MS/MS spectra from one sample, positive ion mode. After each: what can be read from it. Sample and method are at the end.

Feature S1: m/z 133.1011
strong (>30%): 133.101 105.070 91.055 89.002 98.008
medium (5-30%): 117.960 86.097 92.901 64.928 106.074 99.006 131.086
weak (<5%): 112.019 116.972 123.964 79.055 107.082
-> C10H13+; most likely C10H14O as [M+H-H2O]+. No structure assigned. This scan alone may not settle the call. Observed at 452 s.
Chance of each structure for C10H14O [M+H-H2O]+: 4-tert-Butylphenol, CC(C)(C)c1ccc(O)cc1 0.12; p-Cymen-8-ol, Cc1ccc(C(C)(C)O)cc1 0.04; Cuminyl alcohol, CC(C)c1ccc(CO)cc1 0.03; not listed 0.81

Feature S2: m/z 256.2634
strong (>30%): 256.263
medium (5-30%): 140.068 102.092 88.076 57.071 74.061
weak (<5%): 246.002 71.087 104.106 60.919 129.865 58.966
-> Ion formula C16H34NO+; adduct and structure open. This scan alone may not settle the call. Observed at 453 s.

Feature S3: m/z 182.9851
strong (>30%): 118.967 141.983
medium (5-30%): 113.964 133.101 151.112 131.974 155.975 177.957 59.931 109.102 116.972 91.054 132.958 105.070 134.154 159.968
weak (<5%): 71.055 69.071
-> Likely inorganic or metal-containing ion. Observed at 454 s.

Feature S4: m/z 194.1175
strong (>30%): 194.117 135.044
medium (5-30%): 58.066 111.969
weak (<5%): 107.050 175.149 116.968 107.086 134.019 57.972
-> Tentatively (4-carboxyphenyl)methyl-trimethylazanium, C[N+](C)(C)Cc1ccc(C(=O)O)cc1 (C11H16NO2, [M]+). Observed at 457 s.
Chance of each structure for C11H16NO2 [M]+: (4-carboxyphenyl)methyl-trimethylazanium, C[N+](C)(C)Cc1ccc(C(=O)O)cc1 0.57; (3-carboxyphenyl)methyl-trimethylazanium, C[N+](C)(C)Cc1cccc(C(=O)O)c1 0.06; not listed 0.37

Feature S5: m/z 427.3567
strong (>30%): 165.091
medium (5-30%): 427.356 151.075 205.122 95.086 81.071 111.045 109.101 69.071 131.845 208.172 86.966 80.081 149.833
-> C29H47O2+; most likely C29H46O2 as [M+H]+. No structure assigned. Likely class: Prenol lipids. Observed at 458 s.
Chance of each structure for C29H46O2 [M+H]+: CC(C)=CCCC(C)=CCCC(C)CCCC1(C)CCc2c(C)c(O)c(C)c(C)c2O1 0.30; CC(C)=CCCC(C)=CCCC(C)=CCCC(C)CCc1c(C)c(O)c(C)c(C)c1O 0.05; not listed 0.65

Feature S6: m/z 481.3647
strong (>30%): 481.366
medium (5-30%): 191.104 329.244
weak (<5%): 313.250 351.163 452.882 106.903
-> Main product ions: 329.244 C20H34NaO2+, 191.104 C10H16NaO2+. Tentative composition C30H50NaO3+. Observed at 460 s.

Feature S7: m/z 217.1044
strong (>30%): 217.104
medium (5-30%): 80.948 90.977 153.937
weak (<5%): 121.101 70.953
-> Likely inorganic or metal-containing ion. This scan alone may not settle the call. Observed at 468 s.

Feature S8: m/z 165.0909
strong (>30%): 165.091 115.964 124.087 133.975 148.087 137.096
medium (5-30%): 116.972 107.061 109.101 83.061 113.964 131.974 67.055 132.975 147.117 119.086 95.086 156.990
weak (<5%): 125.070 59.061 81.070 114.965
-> Tentative composition C10H13O2+. Observed at 470 s.

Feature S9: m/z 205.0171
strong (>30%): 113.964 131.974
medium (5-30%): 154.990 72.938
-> Likely inorganic or metal-containing ion. Observed at 470 s.

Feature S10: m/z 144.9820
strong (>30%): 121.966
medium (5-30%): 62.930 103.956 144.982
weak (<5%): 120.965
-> Likely inorganic or metal-containing ion. Observed at 470 s.

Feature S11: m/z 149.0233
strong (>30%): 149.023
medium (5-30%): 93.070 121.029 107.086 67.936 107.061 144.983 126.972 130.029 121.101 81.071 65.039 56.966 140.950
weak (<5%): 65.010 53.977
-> Fragments: 121.029 C7H5O2+, 65.039 C5H5+. Tentative composition C8H5O3+. Observed at 471 s.

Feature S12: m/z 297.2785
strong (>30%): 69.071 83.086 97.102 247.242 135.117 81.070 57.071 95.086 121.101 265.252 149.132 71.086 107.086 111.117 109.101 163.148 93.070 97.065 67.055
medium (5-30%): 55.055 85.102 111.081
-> A weak lead: FA 18:1 methyl ester, C19H36O2, [M+H]+. Observed at 472 s.

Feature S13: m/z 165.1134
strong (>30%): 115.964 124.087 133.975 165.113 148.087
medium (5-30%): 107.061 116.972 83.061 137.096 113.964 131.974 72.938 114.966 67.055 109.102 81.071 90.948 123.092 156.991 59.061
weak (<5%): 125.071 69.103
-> Assigned ions: 148.087 C8H10N3+, 124.087 C6H10N3+, 107.061 C6H7N2+, 83.061 C4H7N2+. Tentative composition C8H13N4+. Observed at 473 s.

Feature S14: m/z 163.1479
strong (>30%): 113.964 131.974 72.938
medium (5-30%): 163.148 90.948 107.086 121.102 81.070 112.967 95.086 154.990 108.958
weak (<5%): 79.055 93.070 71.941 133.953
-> Ion formula C12H19+; adduct and structure open. This scan alone may not settle the call. Some main peaks are unassigned, so the spectrum may be mixed. Observed at 474 s.

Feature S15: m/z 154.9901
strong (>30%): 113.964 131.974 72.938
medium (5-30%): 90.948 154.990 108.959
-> Likely inorganic or metal-containing ion. Observed at 477 s.

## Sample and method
Source: Rattus norvegicus
MS platform: Q Exactive
Study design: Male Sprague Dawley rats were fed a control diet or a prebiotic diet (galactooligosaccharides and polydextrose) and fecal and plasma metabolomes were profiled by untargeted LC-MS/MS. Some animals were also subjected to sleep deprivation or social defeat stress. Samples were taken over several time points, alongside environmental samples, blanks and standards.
Sample metadata: treatment: prebiotic diet (GOS and polydextrose); method: C18 reverse phase, positive mode, Q Exactive; latitude and longitude as deposited: 42.06 N, 87.67 W; material: feces; strain: Sprague Dawley; extract: methanol-water methanol-water (1:1); time: time point 2
Title: ONR Primary - Stool and Plasma
